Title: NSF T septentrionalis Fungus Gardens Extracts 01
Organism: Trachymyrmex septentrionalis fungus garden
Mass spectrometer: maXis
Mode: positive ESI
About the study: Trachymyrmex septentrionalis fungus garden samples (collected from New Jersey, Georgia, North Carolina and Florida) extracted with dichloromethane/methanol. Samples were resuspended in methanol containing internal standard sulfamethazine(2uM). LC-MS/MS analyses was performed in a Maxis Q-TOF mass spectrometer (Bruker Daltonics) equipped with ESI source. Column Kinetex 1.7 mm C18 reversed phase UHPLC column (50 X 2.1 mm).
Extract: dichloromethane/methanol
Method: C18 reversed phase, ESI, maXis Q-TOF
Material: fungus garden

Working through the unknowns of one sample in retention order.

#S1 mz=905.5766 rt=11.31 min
529.2075 82 C29H29N4O6+
589.2400 58
591.2582 95 C35H35N4O5+
627.2407 88
628.2507 82
727.4807 64
793.5015 61
825.5226 65 C54H69N2O5+ loss of CH8N2O2
845.5605 72 C53H73N4O5+ loss of C2H4O2
845.6099 53
887.5479 76
903.6179 297
903.6741 127
905.5746 999 C55H77N4O7+ (precursor)
-> Ion formula probably C55H77N4O7+. Another ion of the same compound would help confirm this.

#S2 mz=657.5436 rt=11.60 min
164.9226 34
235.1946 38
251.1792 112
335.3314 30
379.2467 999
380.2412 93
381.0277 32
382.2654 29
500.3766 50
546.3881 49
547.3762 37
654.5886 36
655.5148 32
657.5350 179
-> Ranked ion formulas (unconfirmed): C42H73O5+, score 0.14. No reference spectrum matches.

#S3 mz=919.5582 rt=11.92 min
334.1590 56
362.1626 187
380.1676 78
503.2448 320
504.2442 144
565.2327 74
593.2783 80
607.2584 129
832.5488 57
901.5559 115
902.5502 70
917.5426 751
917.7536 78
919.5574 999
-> Ion formula probably C42H76N10NaO11+.

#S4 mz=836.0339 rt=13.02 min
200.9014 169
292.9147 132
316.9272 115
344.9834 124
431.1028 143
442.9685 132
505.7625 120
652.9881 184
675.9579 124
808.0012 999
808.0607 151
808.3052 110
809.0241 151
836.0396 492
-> Mass differences fit HCN to 809.0241, C2H4 to 808.0012. No formula scored well. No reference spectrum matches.
